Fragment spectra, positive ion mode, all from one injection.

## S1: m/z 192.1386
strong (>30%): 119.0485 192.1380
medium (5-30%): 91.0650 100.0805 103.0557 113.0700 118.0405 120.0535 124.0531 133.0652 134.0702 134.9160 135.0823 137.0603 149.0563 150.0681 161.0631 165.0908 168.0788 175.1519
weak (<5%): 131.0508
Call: The ion is C12H18NO+. Elutes at 4.5 min.

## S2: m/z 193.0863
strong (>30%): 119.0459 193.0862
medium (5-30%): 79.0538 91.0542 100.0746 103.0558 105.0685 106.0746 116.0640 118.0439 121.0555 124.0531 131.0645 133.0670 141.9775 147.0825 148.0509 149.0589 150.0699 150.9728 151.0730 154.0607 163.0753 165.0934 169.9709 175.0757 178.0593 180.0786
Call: Likely formula C11H12O3 ([M+H]+, ion C11H13O3+). Elutes at 4.5 min.

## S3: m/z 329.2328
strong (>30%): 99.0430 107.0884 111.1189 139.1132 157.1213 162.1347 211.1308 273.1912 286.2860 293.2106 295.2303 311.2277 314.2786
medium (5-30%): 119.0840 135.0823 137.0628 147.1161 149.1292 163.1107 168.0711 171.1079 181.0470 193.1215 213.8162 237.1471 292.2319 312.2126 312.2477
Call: Likely formula C18H32O5 ([M+H]+, ion C18H33O5+). Much of the strong signal is not assigned to this ion. Elutes at 4.6 min.

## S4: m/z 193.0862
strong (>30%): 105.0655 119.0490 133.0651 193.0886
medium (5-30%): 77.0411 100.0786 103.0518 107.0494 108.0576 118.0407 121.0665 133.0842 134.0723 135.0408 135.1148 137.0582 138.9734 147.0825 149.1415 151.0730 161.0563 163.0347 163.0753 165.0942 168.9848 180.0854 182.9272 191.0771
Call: Losses from the precursor: CH2O to 163.0753, C2H4O2 to 133.0651. Low-mass fragments fit 107.0494 C7H7O+. Elutes at 4.6 min.

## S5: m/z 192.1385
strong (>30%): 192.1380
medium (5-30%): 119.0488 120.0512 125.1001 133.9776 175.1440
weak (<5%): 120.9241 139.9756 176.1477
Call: The ion is C12H18NO+. Elutes at 4.4 min.

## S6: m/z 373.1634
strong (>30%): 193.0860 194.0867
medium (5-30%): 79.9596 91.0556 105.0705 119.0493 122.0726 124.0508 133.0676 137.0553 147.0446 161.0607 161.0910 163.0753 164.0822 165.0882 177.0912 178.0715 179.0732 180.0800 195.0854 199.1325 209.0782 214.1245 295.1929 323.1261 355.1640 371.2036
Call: Best ion formula, uncertain: C21H25O6+. Elutes at 4.5 min.

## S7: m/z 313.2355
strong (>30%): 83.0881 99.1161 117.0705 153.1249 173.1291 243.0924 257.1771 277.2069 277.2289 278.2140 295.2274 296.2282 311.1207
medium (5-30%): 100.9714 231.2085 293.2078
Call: Best ion formula, uncertain: C18H33O4+. This scan alone may not settle the call. Much of the strong signal is not assigned to this ion. Elutes at 4.4 min.

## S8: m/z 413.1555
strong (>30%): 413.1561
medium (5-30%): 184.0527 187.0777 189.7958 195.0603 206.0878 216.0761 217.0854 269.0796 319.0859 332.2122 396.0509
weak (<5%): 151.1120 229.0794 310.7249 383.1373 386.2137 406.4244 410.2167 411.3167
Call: Best ion formula, uncertain: C21H26NaO7+. This scan alone may not settle the call. Elutes at 4.5 min.

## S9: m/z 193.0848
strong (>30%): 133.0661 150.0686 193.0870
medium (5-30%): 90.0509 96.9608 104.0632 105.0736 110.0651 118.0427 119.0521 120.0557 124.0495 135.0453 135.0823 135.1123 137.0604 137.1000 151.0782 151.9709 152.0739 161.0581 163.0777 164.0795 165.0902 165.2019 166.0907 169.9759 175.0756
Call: The ion is C11H13O3+. This scan alone may not settle the call. Elutes at 4.6 min.

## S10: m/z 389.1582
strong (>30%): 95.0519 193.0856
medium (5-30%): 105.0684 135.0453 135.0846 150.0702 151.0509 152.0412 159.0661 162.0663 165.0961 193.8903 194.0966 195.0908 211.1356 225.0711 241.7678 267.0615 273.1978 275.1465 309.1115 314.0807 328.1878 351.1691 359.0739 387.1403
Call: Best ion formula, uncertain: C21H25O7+. This scan alone may not settle the call. Elutes at 4.6 min.

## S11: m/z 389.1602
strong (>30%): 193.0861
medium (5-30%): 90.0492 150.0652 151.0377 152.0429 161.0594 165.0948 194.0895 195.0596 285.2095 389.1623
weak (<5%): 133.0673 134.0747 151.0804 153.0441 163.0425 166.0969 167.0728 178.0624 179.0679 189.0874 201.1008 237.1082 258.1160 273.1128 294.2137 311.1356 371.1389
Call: Likely formula C21H24O7 ([M+H]+, ion C21H25O7+). This scan alone may not settle the call. Estimated probability 0.79. Elutes at 4.7 min.
Peaks: 389.1623 C21H25O7+ precursor; 193.0861 C11H13O3+; 161.0594 C10H9O2+

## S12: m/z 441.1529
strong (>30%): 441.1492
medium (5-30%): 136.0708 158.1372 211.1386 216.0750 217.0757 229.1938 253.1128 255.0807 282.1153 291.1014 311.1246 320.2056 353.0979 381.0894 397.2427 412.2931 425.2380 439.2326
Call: Best ion formula, uncertain: C22H26NaO8+. Elutes at 4.7 min.

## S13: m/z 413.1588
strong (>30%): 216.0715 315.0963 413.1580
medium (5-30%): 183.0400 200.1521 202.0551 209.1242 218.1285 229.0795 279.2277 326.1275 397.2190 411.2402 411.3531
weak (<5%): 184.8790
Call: Best ion formula, uncertain: C21H26NaO7+. This scan alone may not settle the call. Elutes at 4.5 min.

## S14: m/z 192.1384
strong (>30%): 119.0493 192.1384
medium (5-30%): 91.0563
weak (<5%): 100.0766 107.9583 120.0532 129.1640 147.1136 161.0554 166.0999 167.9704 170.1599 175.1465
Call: [M+H]+ of C12H17NO; best candidate, uncertain: DEET, CCN(CC)C(=O)c1cccc(C)c1. This scan alone may not settle the call. Estimated probability 0.52. Elutes at 4.4 min.
Structure candidates for C12H17NO [M+H]+, most likely first: DEET, CCN(CC)C(=O)c1cccc(C)c1 0.52; N,N-diethyl-2-methylbenzamide, CCN(CC)C(=O)c1ccccc1C 0.03; something else 0.45
Peaks: 192.1384 C12H18NO+ precursor; 119.0493 C8H7O+ (loss of C4H11N); 100.0766 C5H10NO+ (loss of C7H8)

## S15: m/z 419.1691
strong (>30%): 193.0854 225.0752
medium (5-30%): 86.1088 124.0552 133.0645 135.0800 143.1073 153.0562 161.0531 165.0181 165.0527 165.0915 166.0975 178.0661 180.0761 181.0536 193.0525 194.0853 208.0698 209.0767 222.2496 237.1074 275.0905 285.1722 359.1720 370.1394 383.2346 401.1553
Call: Best ion formula, uncertain: C22H27O8+. This scan alone may not settle the call. Estimated probability 0.79. Elutes at 4.7 min.
Peaks: 275.0905 C15H15O5+; 225.0752 C11H13O5+; 193.0854 C11H13O3+; 165.0915 C10H13O2+; 165.0181 C8H5O4+; 143.1073 C8H15O2+; 135.0800 C9H11O+; 133.0645 C9H9O+

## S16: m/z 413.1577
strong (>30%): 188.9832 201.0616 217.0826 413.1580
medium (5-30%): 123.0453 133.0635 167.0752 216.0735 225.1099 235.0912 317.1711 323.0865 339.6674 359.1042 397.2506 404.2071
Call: Best ion formula, uncertain: C21H26NaO7+. Elutes at 4.5 min.

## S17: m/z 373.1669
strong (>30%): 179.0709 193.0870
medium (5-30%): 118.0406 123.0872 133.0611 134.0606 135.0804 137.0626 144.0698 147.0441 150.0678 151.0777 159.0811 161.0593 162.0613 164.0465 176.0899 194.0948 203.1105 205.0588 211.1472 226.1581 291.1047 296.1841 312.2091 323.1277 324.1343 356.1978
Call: Best ion formula, uncertain: C21H25O6+. Estimated probability 0.54. Elutes at 4.5 min.
Structure candidates for C21H24O6 [M+H]+, most likely first: C=CCc1cc(OC)c(OC(C)C(O)c2ccc3c(c2)OCO3)c(OC)c1 0.13; something else 0.87
Peaks: 324.1343 C20H20O4+•; 323.1277 C20H19O4+ (loss of CH6O2); 211.1472 C16H19+; 194.0948 C11H14O3+•; 193.0870 C11H13O3+; 179.0709 C10H11O3+; 164.0465 C9H8O3+•; 161.0593 C10H9O2+; 159.0811 C11H11O+; 150.0678 C9H10O2+•; 147.0441 C9H7O2+; 135.0804 C9H11O+; 118.0406 C8H6O+•

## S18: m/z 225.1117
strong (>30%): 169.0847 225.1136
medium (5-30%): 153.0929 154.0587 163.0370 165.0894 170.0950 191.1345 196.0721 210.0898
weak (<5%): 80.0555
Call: Best ion formula, uncertain: C12H17O4+. This scan alone may not settle the call. Elutes at 4.4 min.

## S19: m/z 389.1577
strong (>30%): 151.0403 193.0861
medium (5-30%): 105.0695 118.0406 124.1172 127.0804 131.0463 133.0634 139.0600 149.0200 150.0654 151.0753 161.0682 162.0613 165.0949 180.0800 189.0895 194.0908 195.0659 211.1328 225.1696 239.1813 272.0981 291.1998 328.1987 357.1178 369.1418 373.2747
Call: Best ion formula, uncertain: C21H25O7+. This scan alone may not settle the call. Elutes at 4.7 min.

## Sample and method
Species: Homo sapiens
MS platform: maXis
Preparation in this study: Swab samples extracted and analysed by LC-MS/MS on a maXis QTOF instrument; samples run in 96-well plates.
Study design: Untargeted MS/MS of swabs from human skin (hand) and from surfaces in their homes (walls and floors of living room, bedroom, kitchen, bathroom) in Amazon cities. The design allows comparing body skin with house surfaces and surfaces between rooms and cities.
Material: skin of right hand
Dataset: Amazon skin and environmental samples
Accession: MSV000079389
